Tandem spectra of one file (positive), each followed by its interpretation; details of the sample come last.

MsmsSpectrum(spectrum=1, precursorMz=666.6432, x=np.array([135.005,158.958,226.951,311.294,312.280,312.299,666.647]), intensity=np.array([45,119,176,999,134,163,117]), ann=["","","","C20H39O2+","","",""])
Call: Tentatively dimethylbis[2-(octadecanoyloxy)ethyl]azanium, CCCCCCCCCCCCCCCCCC(=O)OCC[N+](C)(C)CCOC(=O)CCCCCCCCCCCCCCCCC or a related isomer (C42H84NO4, [M]+). tR 12.0 min.
Chance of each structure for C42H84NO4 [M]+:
  dimethylbis[2-(octadecanoyloxy)ethyl]azanium, CCCCCCCCCCCCCCCCCC(=O)OCC[N+](C)(C)CCOC(=O)CCCCCCCCCCCCCCCCC, p=52%
  other, p=48%

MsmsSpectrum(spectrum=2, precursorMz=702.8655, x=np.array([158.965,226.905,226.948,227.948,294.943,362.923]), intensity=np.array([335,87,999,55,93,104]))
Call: Likely salt cluster ion: C10O10F15Na6+. tR 11.8 min.

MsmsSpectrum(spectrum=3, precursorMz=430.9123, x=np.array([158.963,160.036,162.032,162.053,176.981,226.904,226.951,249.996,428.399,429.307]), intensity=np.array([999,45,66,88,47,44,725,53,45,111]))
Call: Reads as inorganic or metal-containing ion. tR 11.5 min.

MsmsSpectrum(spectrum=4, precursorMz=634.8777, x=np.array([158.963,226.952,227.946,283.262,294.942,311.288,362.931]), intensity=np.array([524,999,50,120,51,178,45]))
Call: Reads as inorganic or metal-containing ion. tR 11.2 min.

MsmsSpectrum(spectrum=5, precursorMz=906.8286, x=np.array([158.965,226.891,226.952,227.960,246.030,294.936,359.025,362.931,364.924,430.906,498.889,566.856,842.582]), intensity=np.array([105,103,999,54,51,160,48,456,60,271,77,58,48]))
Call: Likely salt cluster ion: C13H13O26Na14+. This scan alone may not settle the call. tR 11.8 min.

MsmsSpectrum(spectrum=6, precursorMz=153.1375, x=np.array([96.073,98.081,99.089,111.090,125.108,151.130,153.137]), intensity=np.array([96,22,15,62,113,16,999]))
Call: Ion formula C9H17N2+; adduct and structure open. tR 11.7 min.

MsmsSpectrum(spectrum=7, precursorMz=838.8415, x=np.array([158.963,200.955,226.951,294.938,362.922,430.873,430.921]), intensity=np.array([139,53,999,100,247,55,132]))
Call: Likely salt cluster ion: C12H8O20F6Na11+. tR 11.5 min.

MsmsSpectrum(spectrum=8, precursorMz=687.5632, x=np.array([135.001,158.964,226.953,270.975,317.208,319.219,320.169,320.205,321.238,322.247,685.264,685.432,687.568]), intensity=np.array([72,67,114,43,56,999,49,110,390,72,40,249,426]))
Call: Tentative composition C45H76NaO3+. This scan alone may not settle the call. Some main peaks are unassigned, so the spectrum may be mixed. tR 12.0 min.

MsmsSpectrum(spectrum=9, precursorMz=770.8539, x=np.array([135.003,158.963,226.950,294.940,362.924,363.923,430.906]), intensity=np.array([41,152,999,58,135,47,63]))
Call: Likely salt cluster ion: C11H7O18F6Na10+. This scan alone may not settle the call. tR 11.3 min.

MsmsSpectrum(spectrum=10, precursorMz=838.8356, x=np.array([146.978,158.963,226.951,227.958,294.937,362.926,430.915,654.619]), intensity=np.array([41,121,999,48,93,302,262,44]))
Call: Likely salt cluster ion: C12H8O20F6Na11+. tR 12.2 min.

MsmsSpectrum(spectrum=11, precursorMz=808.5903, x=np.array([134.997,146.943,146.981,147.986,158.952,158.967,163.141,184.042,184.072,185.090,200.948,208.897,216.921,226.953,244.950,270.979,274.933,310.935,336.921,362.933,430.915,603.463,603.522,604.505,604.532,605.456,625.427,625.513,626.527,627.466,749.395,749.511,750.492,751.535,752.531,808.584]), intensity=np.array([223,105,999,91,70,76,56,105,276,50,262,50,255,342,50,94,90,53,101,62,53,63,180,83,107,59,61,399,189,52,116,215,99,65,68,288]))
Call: Tentative composition C46H83NO8P+. This scan alone may not settle the call. tR 12.1 min.

MsmsSpectrum(spectrum=12, precursorMz=666.6355, x=np.array([134.993,158.963,226.950,270.976,311.292,312.299,313.312,325.021,666.640]), intensity=np.array([50,142,154,45,999,192,50,57,107]), ann=["","","","","C20H39O2+","","C20H41O2+","","precursor"])
Call: Tentative composition C42H84NO4+. This scan alone may not settle the call. tR 12.1 min.

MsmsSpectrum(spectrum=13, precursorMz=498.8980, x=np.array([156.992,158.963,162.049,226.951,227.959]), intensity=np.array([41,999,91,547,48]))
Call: Reads as inorganic or metal-containing ion. tR 11.3 min.

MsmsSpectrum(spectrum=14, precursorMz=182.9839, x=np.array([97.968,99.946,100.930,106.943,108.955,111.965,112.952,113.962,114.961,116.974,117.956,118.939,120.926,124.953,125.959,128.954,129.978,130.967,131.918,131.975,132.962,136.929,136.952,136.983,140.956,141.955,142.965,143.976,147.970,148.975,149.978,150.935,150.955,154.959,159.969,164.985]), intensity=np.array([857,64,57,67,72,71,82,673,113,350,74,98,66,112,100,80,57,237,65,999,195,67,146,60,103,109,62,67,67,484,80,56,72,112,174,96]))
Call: Reads as inorganic or metal-containing ion. tR 12.6 min.

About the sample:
Mass spectrometer: maXis
Run type: blank
Method: positive mode LC-MS/MS, maXis
Data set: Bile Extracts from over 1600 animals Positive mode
Tags: Bile Acids, Animals, Bile Salts
MassIVE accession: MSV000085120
